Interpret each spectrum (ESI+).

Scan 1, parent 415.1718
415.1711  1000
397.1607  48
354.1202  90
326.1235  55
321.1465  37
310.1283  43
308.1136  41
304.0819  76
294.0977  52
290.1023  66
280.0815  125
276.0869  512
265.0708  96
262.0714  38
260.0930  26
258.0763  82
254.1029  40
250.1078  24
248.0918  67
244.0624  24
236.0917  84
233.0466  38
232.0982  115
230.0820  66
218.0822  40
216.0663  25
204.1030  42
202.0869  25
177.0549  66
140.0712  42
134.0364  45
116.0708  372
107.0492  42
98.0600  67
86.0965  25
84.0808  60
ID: Likely metal adduct ion. (p = 0.56). Retention 2.3 min.

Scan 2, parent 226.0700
226.0715  879 (precursor)
211.1399  221
208.1334  70
208.0965  106
208.0607  190 (C10H10NO4+ (loss of H2O))
196.1165  40
194.0809  240
182.0816  339 (C9H12NO3+ (loss of CO2))
180.1003  94
180.0658  1000 (C9H10NO3+ (loss of CH2O2))
178.1230  172
169.0683  101
166.1224  76
166.0859  78
166.0497  40 (C8H8NO3+ (loss of C2H4O2))
164.0709  49 (C9H10NO2+ (loss of CH2O3))
162.0550  80 (C9H8NO2+ (loss of CH2O2 + H2O))
154.0868  76 (C8H12NO2+ (loss of C2O3))
152.0709  332 (C8H10NO2+ (loss of C2H2O3))
148.0759  44 (C9H10NO+ (loss of CH2O4))
147.0807  48
144.0120  53
140.0708  66 (C7H10NO2+ (loss of C3H2O3))
139.0027  66
136.0759  207 (C8H10NO+ (loss of C2H2O4))
133.0318  54
120.0809  43 (C8H10N+ (loss of C2H2O5))
114.0916  90
113.1075  46
110.0604  48 (C6H8NO+ (loss of C4H4O4))
107.0492  40 (C7H7O+ (loss of C3H5NO4))
101.0599  43 (C5H9O2+ (loss of C5H3NO3))
96.0810  82 (C6H10N+ (loss of C4H2O5))
88.0395  132 (C3H6NO2+ (loss of C7H6O3))
86.0966  50
84.0809  92
ID: Ion formula probably C10H12NO5+. This spectrum alone may not be enough to confirm it. (p = 0.70). Retention 2.3 min.

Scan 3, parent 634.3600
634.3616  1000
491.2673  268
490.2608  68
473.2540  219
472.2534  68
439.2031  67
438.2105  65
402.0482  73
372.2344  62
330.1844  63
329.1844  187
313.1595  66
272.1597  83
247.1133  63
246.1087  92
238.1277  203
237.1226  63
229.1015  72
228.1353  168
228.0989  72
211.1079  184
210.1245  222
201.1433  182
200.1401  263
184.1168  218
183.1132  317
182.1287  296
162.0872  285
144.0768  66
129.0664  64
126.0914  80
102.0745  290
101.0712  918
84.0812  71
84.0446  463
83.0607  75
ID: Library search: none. No confident formula. Small ions: 144.0768 C5H10N3O2+, 129.0664 C5H9N2O2+, 126.0914 C7H12NO+, 101.0712 C4H9N2O+, 84.0812 C5H10N+, 84.0446 C4H6NO+, 83.0607 C4H7N2+. Commonly read as 84.0446 (glutamate or glutamine fragment), though other structures fit. Retention 2.2 min.

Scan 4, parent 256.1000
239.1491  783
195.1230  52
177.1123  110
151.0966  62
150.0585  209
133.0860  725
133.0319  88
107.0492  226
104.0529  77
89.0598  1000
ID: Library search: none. No confident formula. Small ions: 107.0492 C7H7O+, 89.0598 C4H9O2+. Commonly read as 89.0598 (polyethylene glycol unit), though other structures fit. Retention 2.4 min.

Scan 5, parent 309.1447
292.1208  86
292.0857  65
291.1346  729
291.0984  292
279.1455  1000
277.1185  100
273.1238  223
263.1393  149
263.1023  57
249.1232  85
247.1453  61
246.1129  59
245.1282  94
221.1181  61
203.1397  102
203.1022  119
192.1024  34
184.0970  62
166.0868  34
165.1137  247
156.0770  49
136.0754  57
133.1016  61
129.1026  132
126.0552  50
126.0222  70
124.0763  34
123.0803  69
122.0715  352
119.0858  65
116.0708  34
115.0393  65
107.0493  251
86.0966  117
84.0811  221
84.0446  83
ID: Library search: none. No confident formula. Losses from the precursor: H2O to 291.1346, 2 H2O to 273.1238, CH2O2 to 263.1393. Small ions: 165.1137 C8H13N4+, 133.1016 C10H13+, 129.1026 C6H13N2O+, 126.0552 C6H8NO2+, 122.0715 C6H8N3+, 119.0858 C9H11+, 115.0393 C5H7O3+, 107.0493 C7H7O+, 86.0966 C5H12N+, 84.0811 C5H10N+, 84.0446 C4H6NO+. Commonly read as 84.0811 (lysine or pipecolate immonium), though other structures fit. Retention 2.3 min.

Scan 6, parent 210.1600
210.1606  1000 (precursor)
195.0755  8
192.1381  6
192.1021  149
192.0650  15
182.1656  219 (C10H20N3+ (loss of CO))
182.1184  10
181.1338  23 (C10H17N2O+ (loss of CH3N))
178.0863  24
165.1386  22 (C10H17N2+ (loss of CH3NO))
165.0916  7
164.1273  29
164.1073  53 (C10H14NO+ (loss of CH6N2))
164.0695  14
153.1387  10 (C9H17N2+ (loss of C2H3NO))
151.0759  6
150.0914  10 (C9H12NO+ (loss of C2H8N2))
150.0551  22
140.0709  8
139.0869  12 (C7H11N2O+ (loss of C4H9N))
136.0761  7
125.0237  9
122.0603  12 (C7H8NO+ (loss of C4H12N2))
111.0918  124 (C6H11N2+ (loss of C5H9NO))
107.0493  8
97.0763  14 (C5H9N2+ (loss of C6H11NO))
96.0807  14 (C6H10N+ (loss of C5H10N2O))
94.0653  10 (C6H8N+ (loss of C5H12N2O))
87.0442  9
86.0965  7
86.0603  42 (C4H8NO+ (loss of C7H12N2))
84.0810  55 (C5H10N+ (loss of C6H10N2O))
82.0652  8
ID: Ion formula probably C11H20N3O+. This ion alone may not settle the call. (p = 0.59). Retention 2.3 min.

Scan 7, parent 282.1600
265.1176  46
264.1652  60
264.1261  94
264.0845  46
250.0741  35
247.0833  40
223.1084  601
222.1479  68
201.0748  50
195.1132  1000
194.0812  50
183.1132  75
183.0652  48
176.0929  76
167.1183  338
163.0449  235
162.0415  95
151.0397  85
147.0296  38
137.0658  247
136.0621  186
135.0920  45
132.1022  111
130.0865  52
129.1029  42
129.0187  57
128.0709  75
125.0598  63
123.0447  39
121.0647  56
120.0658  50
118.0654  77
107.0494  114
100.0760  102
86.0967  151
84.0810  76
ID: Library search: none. No confident formula. Small ions: 167.1183 C9H15N2O+, 132.1022 C6H14NO2+, 130.0865 C6H12NO2+, 121.0647 C8H9O+, 118.0654 C8H8N+, 107.0494 C7H7O+, 100.0760 C5H10NO+, 86.0967 C5H12N+, 84.0810 C5H10N+. Commonly read as 86.0967 (leucine or isoleucine immonium), though other structures fit. Retention 2.3 min.

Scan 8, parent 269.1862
269.1870  1000 (precursor)
254.1628  421 (C13H22N2O3+•)
251.1406  36
251.1075  27
239.1396  16
237.0883  15
223.1466  20
223.1107  12
219.1386  16
211.1444  84 (C11H19N2O2+ (loss of C3H6O))
210.1365  109 (C11H18N2O2+•)
209.1308  28
196.1209  221 (C10H16N2O2+•)
195.1132  374 (C10H15N2O2+ (loss of C4H10O))
193.1340  60 (C11H17N2O+ (loss of C3H8O2))
193.0978  14
181.0972  39 (C9H13N2O2+ (loss of C5H12O))
178.1105  15
166.0865  27 (C9H12NO2+ (loss of C5H13NO))
163.0759  12
153.1387  20 (C9H17N2+ (loss of C5H8O3))
153.0663  15
152.0711  15
147.0445  16
137.0898  13
136.0865  18
135.0825  22
129.1026  15
121.0649  29 (C8H9O+ (loss of C6H16N2O2))
116.0708  12
107.0857  12
107.0493  31 (C7H7O+ (loss of C7H18N2O2))
101.0598  12
86.0966  16
84.0809  31 (C5H10N+ (loss of C9H15NO3))
84.0445  12
ID: Ion formula probably C14H25N2O3+. (p = 0.72). Retention 2.4 min.

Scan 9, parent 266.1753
266.1753  1000 (precursor)
249.1243  12
248.1275  38
248.0898  20
234.1364  82
234.0783  14
224.0954  19
211.1199  12
207.0684  42
206.1181  60 (C12H16NO2+ (loss of C3H8O))
206.0846  20
198.1127  13 (C10H16NO3+ (loss of C5H8))
196.1082  37
188.1063  15 (C12H14NO+ (loss of C3H10O2))
188.0735  16
185.0816  19
176.0383  29
164.1434  29 (C11H18N+ (loss of C4H6O3))
147.0475  38
144.0658  163 (C6H10NO3+ (loss of C9H14))
142.0867  26 (C7H12NO2+ (loss of C8H12O))
134.0795  20
129.0369  16
129.0186  33
128.0708  57 (C6H10NO2+ (loss of C9H14O))
127.0392  26 (C6H7O3+ (loss of C9H17N))
121.0319  13
119.0163  27
114.0551  20 (C5H8NO2+ (loss of C10H16O))
107.0493  80 (C7H7O+ (loss of C8H17NO2))
102.0553  31 (C4H8NO2+ (loss of C11H16O))
101.0598  14 (C5H9O2+ (loss of C10H15NO))
87.0265  22
86.0967  17 (C5H12N+ (loss of C10H12O3))
84.0809  21 (C5H10N+ (loss of C10H14O3))
84.0446  46 (C4H6NO+ (loss of C11H18O2))
ID: Ion formula probably C15H24NO3+. (p = 0.82). Retention 2.2 min.

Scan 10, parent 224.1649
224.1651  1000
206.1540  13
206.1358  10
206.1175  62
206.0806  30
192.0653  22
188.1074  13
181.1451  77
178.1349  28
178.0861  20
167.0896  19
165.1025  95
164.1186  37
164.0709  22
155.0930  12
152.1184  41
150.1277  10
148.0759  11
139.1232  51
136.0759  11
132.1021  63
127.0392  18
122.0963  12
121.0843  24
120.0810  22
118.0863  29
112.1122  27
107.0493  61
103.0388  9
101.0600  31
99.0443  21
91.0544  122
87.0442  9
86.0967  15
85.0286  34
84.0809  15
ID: Ion formula probably C13H22NO2+. Retention 2.4 min.

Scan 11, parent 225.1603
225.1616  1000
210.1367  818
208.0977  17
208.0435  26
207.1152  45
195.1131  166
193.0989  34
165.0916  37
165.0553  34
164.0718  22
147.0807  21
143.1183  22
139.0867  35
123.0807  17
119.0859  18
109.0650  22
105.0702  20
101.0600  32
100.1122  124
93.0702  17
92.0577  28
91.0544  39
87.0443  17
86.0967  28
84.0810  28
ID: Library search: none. Tentative formulas, best first: C12H21N2O2+ (score 0.90, explains 80%). If C12H21N2O2+: fragment formulas: 195.1131 C10H15N2O2+, 165.0916 C10H13O2+, 139.0867 C7H11N2O+, 100.1122 C6H14N+, 91.0544 C7H7+. Retention 2.3 min.

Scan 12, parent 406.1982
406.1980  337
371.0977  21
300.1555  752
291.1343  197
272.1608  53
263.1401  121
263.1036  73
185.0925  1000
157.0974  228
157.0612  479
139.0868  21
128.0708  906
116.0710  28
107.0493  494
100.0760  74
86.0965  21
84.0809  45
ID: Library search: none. Tentative formulas, best first: C20H28N3O6+ (score 0.62, explains 98%). Top candidate: [M+H]+ of C20H27N3O6. If C20H28N3O6+: peaks explained: 300.1555 C13H22N3O5+, 291.1343 C15H19N2O4+, 272.1608 C12H22N3O4+, 263.1401 C14H19N2O3+, 263.1036 C13H15N2O4+, 185.0925 C8H13N2O3+, 157.0974 C7H13N2O2+, 157.0612 C6H9N2O3+, 128.0708 C6H10NO2+, 107.0493 C7H7O+, 100.0760 C5H10NO+, 84.0809 C5H10N+. Retention 2.3 min.

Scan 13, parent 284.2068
269.1448  25
239.1493  1000 (C10H23O6+ (loss of C2H7N))
238.0717  26
225.1558  135
210.1322  85
209.1286  24
195.1233  39
177.1124  88
165.0516  23
151.0967  44 (C6H15O4+ (loss of C6H15NO2))
134.0271  27
133.0861  518 (C6H13O3+ (loss of C6H17NO3))
102.9672  29
89.0599  562 (C4H9O2+ (loss of C8H21NO4))
ID: [M+NH4]+ of C12H26O6; best candidate, uncertain: 3,6,9,12,15-Pentaoxaheptadecan-1-ol, CCOCCOCCOCCOCCOCCO. Likely class: Organooxygen compounds. (p = 0.53). Retention 2.4 min.
Structure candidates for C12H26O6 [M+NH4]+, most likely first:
  0.53 3,6,9,12,15-Pentaoxaheptadecan-1-ol, CCOCCOCCOCCOCCOCCO
  0.47 other

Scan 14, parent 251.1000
251.1030  115 (precursor)
233.1306  41
233.0943  41
219.1134  58
215.0825  43 (C12H11N2O2+ (loss of 2 H2O))
146.0603  1000 (C9H8NO+ (loss of C3H7NO3))
88.0395  238 (C3H6NO2+ (loss of C9H9NO2))
ID: Ion C12H15N2O4+, likely [M+H]+ of C12H14N2O4; structure open. (p = 0.73). Retention 2.4 min.
Structure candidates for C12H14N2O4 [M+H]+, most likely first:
  0.13 2-acetamido-4-(2-aminophenyl)-4-oxobutanoic acid, CC(=O)NC(CC(=O)c1ccccc1N)C(=O)O
  0.87 other

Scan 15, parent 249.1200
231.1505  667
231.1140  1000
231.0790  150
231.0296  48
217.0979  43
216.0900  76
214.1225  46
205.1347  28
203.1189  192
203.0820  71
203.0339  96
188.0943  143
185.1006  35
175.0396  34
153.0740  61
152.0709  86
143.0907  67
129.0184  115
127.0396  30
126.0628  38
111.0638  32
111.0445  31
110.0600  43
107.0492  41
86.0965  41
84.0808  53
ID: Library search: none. No confident formula. Small ions: 152.0709 C8H10NO2+, 84.0808 C5H10N+. Retention 2.4 min.

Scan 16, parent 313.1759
313.1758  1000 (precursor)
269.1497  45 (C13H21N2O4+ (loss of C2H4O))
268.1418  142 (C13H20N2O4+•)
267.1341  41 (C13H19N2O4+ (loss of C2H6O))
254.1627  119 (C13H22N2O3+•)
253.1185  112 (C12H17N2O4+ (loss of C3H8O))
251.1393  17 (C13H19N2O3+ (loss of C2H6O2))
239.1393  30 (C12H19N2O3+ (loss of C3H6O2))
237.1236  5
235.1086  8 (C12H15N2O3+ (loss of C3H10O2))
223.1444  126 (C12H19N2O2+ (loss of C3H6O3))
223.1082  12 (C11H15N2O3+ (loss of C4H10O2))
221.1290  6
210.1366  37 (C11H18N2O2+•)
209.1287  144 (C11H17N2O2+ (loss of C4H8O3))
208.1209  14
207.1130  6 (C11H15N2O2+ (loss of C4H10O3))
195.1129  16 (C10H15N2O2+ (loss of C5H10O3))
194.1050  10
193.1338  8 (C11H17N2O+ (loss of C4H8O4))
191.1180  25 (C11H15N2O+ (loss of C4H10O4))
180.1257  8
178.0863  6 (C10H12NO2+ (loss of C5H13NO3))
ID: Ion formula probably C15H25N2O5+. (p = 0.75). Retention 2.3 min.

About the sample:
Source given for the study: environmental samples
Mass spectrometer: Q Exactive
Material: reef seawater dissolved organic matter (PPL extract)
Setting: coral reef, Moorea
Extract: solid-phase extraction (PPL)
Project: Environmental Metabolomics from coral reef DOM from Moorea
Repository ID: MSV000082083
